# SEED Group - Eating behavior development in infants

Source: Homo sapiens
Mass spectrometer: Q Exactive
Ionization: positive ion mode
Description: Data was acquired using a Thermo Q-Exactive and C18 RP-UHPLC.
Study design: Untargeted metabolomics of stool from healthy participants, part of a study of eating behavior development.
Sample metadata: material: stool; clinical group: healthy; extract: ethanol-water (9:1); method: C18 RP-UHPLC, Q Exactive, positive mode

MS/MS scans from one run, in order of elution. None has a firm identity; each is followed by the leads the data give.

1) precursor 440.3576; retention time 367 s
57.070 103 C4H9+
71.086 129 C5H11+
85.101 141 C6H13+
89.060 999 C4H9O2+
133.086 526
177.112 147 C8H17O4+
283.175 250 C12H27O7+
423.332 45 C22H47O7+ (loss of NH3)
Interpretation: [M+NH4]+ of C22H46O7; a weak lead is CCCCCCCCCCOCCOCCOCCOCCOCCOCCO or something close to it. Likely class: Organooxygen compounds. Confidence 0.63.
Chance of each structure for C22H46O7 [M+NH4]+: CCCCCCCCCCOCCOCCOCCOCCOCCOCCO: 0.63; CC(C)CCCCCCCOCCOCCOCCOCCOCCOCCO: 0.06; not listed: 0.31

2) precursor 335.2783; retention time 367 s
57.070 170 C4H9+
71.086 178 C5H11+
85.101 172 C6H13+
89.060 999
107.070 69 C4H11O3+
133.086 410
151.096 72 C6H15O4+
177.112 61
195.123 338 C8H19O5+
Interpretation: [M+H]+ of C18H38O5; a weak lead is 2-[2-[2-(2-decoxyethoxy)ethoxy]ethoxy]ethanol, CCCCCCCCCCOCCOCCOCCOCCO or something close to it. Likely class: Organooxygen compounds. Confidence 0.70.
Chance of each structure for C18H38O5 [M+H]+: 2-[2-[2-(2-decoxyethoxy)ethoxy]ethoxy]ethanol, CCCCCCCCCCOCCOCCOCCOCCO: 0.70; not listed: 0.30

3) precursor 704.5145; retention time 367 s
57.070 158 C4H9+
71.086 182 C5H11+
73.065 59 C4H9O+
85.101 203 C6H13+
87.044 127 C4H7O2+
89.060 999 C4H9O2+
117.091 57 C6H13O2+
133.086 524
177.112 129 C8H17O4+
Interpretation: [M+NH4]+ of C34H70O13; a weak lead is CCCCCCCCCCOCCOCCOCCOCCOCCOCCOCCOCCOCCOCCOCCOCCO or something close to it. Likely class: Organooxygen compounds. Confidence 0.58.
Chance of each structure for C34H70O13 [M+NH4]+: CCCCCCCCCCOCCOCCOCCOCCOCCOCCOCCOCCOCCOCCOCCOCCO: 0.58; not listed: 0.42

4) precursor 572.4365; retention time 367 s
57.070 120 C4H9+
71.086 160 C5H11+
85.101 177 C6H13+
87.044 62 C4H7O2+
89.060 999 C4H9O2+
133.086 535
177.112 145 C8H17O4+
Interpretation: [M+NH4]+ of C28H58O10; a weak lead is CCCCCCCCCCOCCOCCOCCOCCOCCOCCOCCOCCOCCO or something close to it. Likely class: Organooxygen compounds. Confidence 0.54.
Chance of each structure for C28H58O10 [M+NH4]+: CCCCCCCCCCOCCOCCOCCOCCOCCOCCOCCOCCOCCO: 0.54; CC(C)CCCCCCCOCCOCCOCCOCCOCCOCCOCCOCCOCCO: 0.04; not listed: 0.42

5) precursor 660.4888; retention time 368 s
57.070 143 C4H9+
71.086 183 C5H11+
73.065 59 C4H9O+
85.101 203 C6H13+
87.044 93 C4H7O2+
89.060 999 C4H9O2+
117.091 60 C6H13O2+
133.086 484
177.112 134 C8H17O4+
Interpretation: [M+NH4]+ of C32H66O12; a weak lead is CCCCCCCCCCOCCOCCOCCOCCOCCOCCOCCOCCOCCOCCOCCO or something close to it. Likely class: Organooxygen compounds. Confidence 0.61.
Chance of each structure for C32H66O12 [M+NH4]+: CCCCCCCCCCOCCOCCOCCOCCOCCOCCOCCOCCOCCOCCOCCO: 0.61; not listed: 0.39

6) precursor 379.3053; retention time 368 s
57.070 157 C4H9+
71.086 188 C5H11+
85.101 189 C6H13+
89.060 999 C4H9O2+
133.086 493
151.097 44 C6H15O4+
177.112 61 C8H17O4+
239.149 153 C10H23O6+
Interpretation: [M+H]+ of C20H42O6; a weak lead is 2-[2-[2-[2-(2-decoxyethoxy)ethoxy]ethoxy]ethoxy]ethanol, CCCCCCCCCCOCCOCCOCCOCCOCCO or something close to it. Likely class: Organooxygen compounds. Confidence 0.63.
Chance of each structure for C20H42O6 [M+H]+: 2-[2-[2-[2-(2-decoxyethoxy)ethoxy]ethoxy]ethoxy]ethanol, CCCCCCCCCCOCCOCCOCCOCCOCCO: 0.63; CCCCCCC(C)CCOCCOCCOCCOCCOCCO: 0.03; not listed: 0.34

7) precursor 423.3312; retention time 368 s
57.070 171 C4H9+
71.086 200 C5H11+
85.101 206 C6H13+
89.060 999 C4H9O2+
133.086 409
177.112 78 C8H17O4+
283.174 55 C12H27O7+
Interpretation: [M+H]+ of C22H46O7; a weak lead is CCCCCCCCCCOCCOCCOCCOCCOCCOCCO or something close to it. Likely class: Organooxygen compounds. Confidence 0.60.
Chance of each structure for C22H46O7 [M+H]+: CCCCCCCCCCOCCOCCOCCOCCOCCOCCO: 0.60; not listed: 0.40

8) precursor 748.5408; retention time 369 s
57.070 165 C4H9+
71.086 200 C5H11+
73.065 91 C4H9O+
85.101 229 C6H13+
87.044 149 C4H7O2+
89.060 999 C4H9O2+
117.091 84 C6H13O2+
133.086 449
177.112 128 C8H17O4+
229.216 41 C14H29O2+
385.178 41
447.347 47
Interpretation: [M+NH4]+ of C36H74O14; a weak lead is CCCCCCCCCCOCCOCCOCCOCCOCCOCCOCCOCCOCCOCCOCCOCCOCCO or something close to it. Likely class: Organooxygen compounds. Confidence 0.59.
Chance of each structure for C36H74O14 [M+NH4]+: CCCCCCCCCCOCCOCCOCCOCCOCCOCCOCCOCCOCCOCCOCCOCCOCCO: 0.59; not listed: 0.41

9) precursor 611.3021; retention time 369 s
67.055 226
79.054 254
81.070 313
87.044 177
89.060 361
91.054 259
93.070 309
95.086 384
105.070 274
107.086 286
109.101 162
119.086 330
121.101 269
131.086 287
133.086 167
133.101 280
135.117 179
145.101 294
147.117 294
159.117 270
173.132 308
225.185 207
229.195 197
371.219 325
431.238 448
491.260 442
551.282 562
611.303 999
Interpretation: Precursor loses C2H4O2 to 551.282, C6H12O6 to 431.238. Small ions: 173.132 C13H17+, 159.117 C12H15+, 147.117 C11H15+, 145.101 C11H13+, 135.117 C10H15+, 131.086 C10H11+, 121.101 C9H13+, 119.086 C9H11+, 109.101 C8H13+, 107.086 C8H11+, 105.070 C8H9+, 95.086 C7H11+, 93.070 C7H9+, 91.054 C7H7+, 89.060 C4H9O2+, 87.044 C4H7O2+, 81.070 C6H9+, 79.054 C6H7+, 67.055 C5H7+. Often a marker: 91.054 (benzyl or tropylium), 89.060 (polyethylene glycol unit); isomers are possible. Tentative formulas, best first: C29H48NaO12+ (100% of fragment height). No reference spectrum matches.

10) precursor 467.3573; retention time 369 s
57.070 220 C4H9+
71.086 249 C5H11+
73.065 67 C4H9O+
85.101 271 C6H13+
89.060 999 C4H9O2+
133.086 367
177.112 79 C8H17O4+
Interpretation: [M+H]+ of C24H50O8; a weak lead is CCCCCCCCCCOCCOCCOCCOCCOCCOCCOCCO or something close to it. Likely class: Organooxygen compounds. Confidence 0.56.
Chance of each structure for C24H50O8 [M+H]+: CCCCCCCCCCOCCOCCOCCOCCOCCOCCOCCO: 0.56; not listed: 0.44

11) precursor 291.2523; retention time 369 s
57.070 280 C4H9+
71.086 274 C5H11+
81.070 41 C6H9+
85.101 273 C6H13+
89.060 999
95.086 49 C7H11+
98.975 110
107.070 59 C4H11O3+
116.986 102
133.086 163
134.996 83
151.097 210 C6H15O4+
177.007 111
Interpretation: [M+H]+ of C16H34O4; a weak lead is 2-[2-(2-decoxyethoxy)ethoxy]ethanol, CCCCCCCCCCOCCOCCOCCO or something close to it. Likely class: Organooxygen compounds. Confidence 0.51.
Chance of each structure for C16H34O4 [M+H]+: 2-[2-(2-decoxyethoxy)ethoxy]ethanol, CCCCCCCCCCOCCOCCOCCO: 0.51; 2-[2-(2-decan-2-yloxyethoxy)ethoxy]ethanol, CCCCCCCCC(C)OCCOCCOCCO: 0.04; not listed: 0.45

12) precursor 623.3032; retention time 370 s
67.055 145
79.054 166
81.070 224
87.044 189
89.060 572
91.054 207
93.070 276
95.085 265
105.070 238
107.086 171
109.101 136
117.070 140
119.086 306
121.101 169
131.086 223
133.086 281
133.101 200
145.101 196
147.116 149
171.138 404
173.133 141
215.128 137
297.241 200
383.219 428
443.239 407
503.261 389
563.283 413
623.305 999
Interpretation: Precursor loses C2H4O2 to 563.283, C6H12O6 to 443.239. Small ions: 173.133 C13H17+, 147.116 C11H15+, 145.101 C11H13+, 131.086 C10H11+, 121.101 C9H13+, 119.086 C9H11+, 117.070 C9H9+, 109.101 C8H13+, 107.086 C8H11+, 105.070 C8H9+, 95.085 C7H11+, 93.070 C7H9+, 91.054 C7H7+, 89.060 C4H9O2+, 87.044 C4H7O2+, 81.070 C6H9+, 79.054 C6H7+, 67.055 C5H7+. Often a marker: 91.054 (benzyl or tropylium), 89.060 (polyethylene glycol unit); isomers are possible. Tentative formulas, best first: C30H48NaO12+ (100% of fragment height). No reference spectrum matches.

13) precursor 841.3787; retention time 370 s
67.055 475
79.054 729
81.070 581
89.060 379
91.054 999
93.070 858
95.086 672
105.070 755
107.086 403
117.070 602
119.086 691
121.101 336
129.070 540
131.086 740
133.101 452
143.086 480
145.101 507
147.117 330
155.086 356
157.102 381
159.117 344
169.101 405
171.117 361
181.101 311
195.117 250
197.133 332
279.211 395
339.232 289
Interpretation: Small ions: 171.117 C13H15+, 169.101 C13H13+, 159.117 C12H15+, 157.102 C12H13+, 155.086 C12H11+, 147.117 C11H15+, 145.101 C11H13+, 143.086 C11H11+, 131.086 C10H11+, 129.070 C10H9+, 121.101 C9H13+, 119.086 C9H11+, 117.070 C9H9+, 107.086 C8H11+, 105.070 C8H9+, 95.086 C7H11+, 93.070 C7H9+, 91.054 C7H7+, 89.060 C4H9O2+, 81.070 C6H9+, 79.054 C6H7+, 67.055 C5H7+. Often a marker: 91.054 (benzyl or tropylium), 89.060 (polyethylene glycol unit); isomers are possible. Formula: undetermined. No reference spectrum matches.

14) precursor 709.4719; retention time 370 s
57.070 130 C4H9+
67.055 166 C5H7+
71.049 105 C4H7O+
71.086 108 C5H11+
73.029 128 C3H5O2+
79.055 166 C6H7+
81.070 170 C6H9+
87.044 396 C4H7O2+
89.060 999 C4H9O2+
91.054 173 C7H7+
93.070 205 C7H9+
95.086 173 C7H11+
105.070 149 C8H9+
107.086 154 C8H11+
117.070 124 C9H9+
119.086 187 C9H11+
121.065 113 C8H9O+
121.101 119 C9H13+
131.086 140 C10H11+
133.086 552
133.101 179
145.101 135 C11H13+
157.101 108 C12H13+
177.112 148 C8H17O4+
409.236 140
469.255 105
529.273 106
709.468 292 C34H70NaO13+ (precursor)
Interpretation: Ion C34H70NaO13+, likely [M+Na]+ of C34H70O13; structure open. Another ion of the same compound would help confirm this. Confidence 0.76.

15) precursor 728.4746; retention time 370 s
89.060 102 C4H9O2+
133.086 56
171.138 999 C10H19O2+
172.141 44
215.128 417 C11H19O4+
259.154 41 C13H23O5+
297.242 279 C18H33O3+
Interpretation: Tentative composition C33H71NNaO14+. Another ion of the same compound would help confirm this. Confidence 0.77.

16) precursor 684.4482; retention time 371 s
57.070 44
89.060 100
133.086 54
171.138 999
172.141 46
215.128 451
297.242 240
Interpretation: Small ions: 89.060 C4H9O2+. Tentative formulas, best first: C40H62NO8+ (90% of fragment height). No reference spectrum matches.

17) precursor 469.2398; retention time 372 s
57.070 45 C4H9+
81.070 42 C6H9+
89.060 125 C4H9O2+
95.086 41 C7H11+
133.086 56
213.185 999 C13H25O2+
214.188 192
233.115 46 C12H18NaO3+
293.135 192 C14H22NaO5+
353.157 530 C16H26NaO7+
354.160 42
Interpretation: Ion C22H38NaO9+, likely [M+Na]+ of C22H38O9; structure open. A better scan would help confirm this. Confidence 0.84.

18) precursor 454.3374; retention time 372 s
57.070 370 C4H9+
59.050 265 C3H7O+
62.060 213
71.086 388 C5H11+
81.070 151 C6H9+
83.086 112 C6H11+
85.101 403 C6H13+
87.044 260 C4H7O2+
89.060 907 C4H9O2+
93.070 111 C7H9+
95.085 252 C7H11+
103.039 999 C4H7O3+
103.075 257 C5H11O2+
107.085 116 C8H11+
109.101 135 C8H13+
121.101 117 C9H13+
128.032 171
131.070 134 C6H11O3+
133.086 321
135.117 111 C10H15+
147.102 133 C7H15O3+
161.132 124 C12H17+
171.138 275 C10H19O2+
175.097 117 C8H15O4+
199.169 541 C12H23O2+
227.201 350 C14H27O2+
313.273 848 C19H37O3+
366.261 128
Interpretation: Tentative composition C22H48NO8+. Confidence 0.56.

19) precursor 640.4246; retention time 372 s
57.070 49 C4H9+
89.060 115 C4H9O2+
133.086 55
171.138 999 C10H19O2+
172.141 45
215.128 500 C11H19O4+
297.242 221 C18H33O3+
Interpretation: Tentative composition C31H62NO12+. Confidence 0.56.
